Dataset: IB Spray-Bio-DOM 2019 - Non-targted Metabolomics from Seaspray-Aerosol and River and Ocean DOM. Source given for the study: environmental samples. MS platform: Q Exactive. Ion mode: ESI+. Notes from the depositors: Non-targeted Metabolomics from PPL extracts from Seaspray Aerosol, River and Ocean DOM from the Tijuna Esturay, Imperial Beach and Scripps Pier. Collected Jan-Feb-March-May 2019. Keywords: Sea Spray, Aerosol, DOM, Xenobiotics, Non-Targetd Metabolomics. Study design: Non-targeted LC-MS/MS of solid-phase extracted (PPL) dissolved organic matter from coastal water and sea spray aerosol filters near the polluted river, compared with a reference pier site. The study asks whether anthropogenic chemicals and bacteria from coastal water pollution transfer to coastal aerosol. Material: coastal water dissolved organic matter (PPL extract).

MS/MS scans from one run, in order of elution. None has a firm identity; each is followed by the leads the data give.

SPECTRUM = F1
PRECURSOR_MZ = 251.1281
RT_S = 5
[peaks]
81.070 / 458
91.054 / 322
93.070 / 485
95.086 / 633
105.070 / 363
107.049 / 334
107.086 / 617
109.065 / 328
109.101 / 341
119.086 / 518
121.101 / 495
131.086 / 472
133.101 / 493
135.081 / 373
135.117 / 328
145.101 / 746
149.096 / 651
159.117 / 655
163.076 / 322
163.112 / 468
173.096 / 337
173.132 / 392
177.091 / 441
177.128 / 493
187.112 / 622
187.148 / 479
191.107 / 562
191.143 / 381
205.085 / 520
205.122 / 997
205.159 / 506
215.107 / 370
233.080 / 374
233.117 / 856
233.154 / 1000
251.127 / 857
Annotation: Mass differences fit H2O to 233.117, CH2O2 to 205.122, C2H4O2 to 191.107, CH2O2 + H2O to 187.112. Ion C14H19O4+, likely [M+H]+ of C14H18O4; structure open.

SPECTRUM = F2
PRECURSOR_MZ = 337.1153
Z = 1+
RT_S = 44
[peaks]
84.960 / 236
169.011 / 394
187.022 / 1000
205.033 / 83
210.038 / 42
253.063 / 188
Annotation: Ranked ion formulas (unconfirmed): C15H21N4OS2+, score 0.10.

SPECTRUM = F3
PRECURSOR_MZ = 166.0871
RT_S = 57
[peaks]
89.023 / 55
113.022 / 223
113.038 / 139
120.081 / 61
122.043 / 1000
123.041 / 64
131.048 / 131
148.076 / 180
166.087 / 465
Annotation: Mass differences fit H2O to 148.076. Tentative composition C9H12NO2+. Much of the strong signal is not assigned to this ion.

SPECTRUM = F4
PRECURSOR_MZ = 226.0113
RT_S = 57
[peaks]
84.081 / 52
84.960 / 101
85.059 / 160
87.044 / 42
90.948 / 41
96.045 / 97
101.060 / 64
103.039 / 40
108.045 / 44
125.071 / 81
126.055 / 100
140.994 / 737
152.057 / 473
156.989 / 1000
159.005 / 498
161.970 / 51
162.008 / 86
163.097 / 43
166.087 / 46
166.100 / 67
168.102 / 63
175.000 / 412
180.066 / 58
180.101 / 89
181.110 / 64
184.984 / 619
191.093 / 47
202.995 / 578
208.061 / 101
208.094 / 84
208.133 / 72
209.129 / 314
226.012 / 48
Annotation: Not annotated.

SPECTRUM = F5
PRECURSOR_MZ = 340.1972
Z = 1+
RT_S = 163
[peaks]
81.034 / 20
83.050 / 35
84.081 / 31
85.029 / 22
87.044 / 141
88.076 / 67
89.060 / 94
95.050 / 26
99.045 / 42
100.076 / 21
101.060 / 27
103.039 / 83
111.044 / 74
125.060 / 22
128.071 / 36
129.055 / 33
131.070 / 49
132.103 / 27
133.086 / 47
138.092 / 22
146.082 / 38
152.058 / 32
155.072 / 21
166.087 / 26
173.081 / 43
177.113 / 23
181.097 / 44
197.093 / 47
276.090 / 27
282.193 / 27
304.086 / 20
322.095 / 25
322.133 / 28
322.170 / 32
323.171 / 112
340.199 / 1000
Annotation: Mass differences fit NH3 to 323.171. Tentative composition C14H30NO8+.

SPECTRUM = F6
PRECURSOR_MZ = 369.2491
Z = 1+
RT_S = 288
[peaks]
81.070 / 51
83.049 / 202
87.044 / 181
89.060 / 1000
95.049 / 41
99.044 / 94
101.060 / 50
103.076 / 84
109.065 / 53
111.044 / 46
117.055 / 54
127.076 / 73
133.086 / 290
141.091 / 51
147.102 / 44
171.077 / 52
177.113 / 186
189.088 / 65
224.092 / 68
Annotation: Tentative composition C17H37O8+.

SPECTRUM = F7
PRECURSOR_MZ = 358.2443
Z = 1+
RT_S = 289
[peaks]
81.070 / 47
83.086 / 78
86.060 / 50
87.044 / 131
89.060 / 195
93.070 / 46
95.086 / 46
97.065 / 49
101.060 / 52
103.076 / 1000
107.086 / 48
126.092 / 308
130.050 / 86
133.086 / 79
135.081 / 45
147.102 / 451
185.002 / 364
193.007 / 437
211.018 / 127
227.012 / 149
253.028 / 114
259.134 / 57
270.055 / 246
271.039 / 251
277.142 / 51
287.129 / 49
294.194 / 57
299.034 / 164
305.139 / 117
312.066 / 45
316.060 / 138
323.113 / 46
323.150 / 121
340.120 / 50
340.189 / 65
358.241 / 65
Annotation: Tentative composition C15H36NO8+.

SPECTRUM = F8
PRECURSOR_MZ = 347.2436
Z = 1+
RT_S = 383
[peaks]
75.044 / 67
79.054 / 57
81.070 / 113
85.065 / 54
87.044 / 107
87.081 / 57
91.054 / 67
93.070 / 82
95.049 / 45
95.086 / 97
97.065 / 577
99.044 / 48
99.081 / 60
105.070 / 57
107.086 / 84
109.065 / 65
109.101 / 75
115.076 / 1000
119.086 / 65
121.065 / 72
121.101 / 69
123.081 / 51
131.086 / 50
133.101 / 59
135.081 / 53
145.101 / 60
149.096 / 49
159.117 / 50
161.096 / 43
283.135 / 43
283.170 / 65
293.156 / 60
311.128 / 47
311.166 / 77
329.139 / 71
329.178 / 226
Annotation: Low-mass fragments fit 115.076 C6H11O2+, 109.101 C8H13+, 107.086 C8H11+, 97.065 C6H9O+, 95.086 C7H11+, 93.070 C7H9+, 87.044 C4H7O2+, 81.070 C6H9+. Ranked ion formulas (unconfirmed): C18H35O6+, score 0.45.
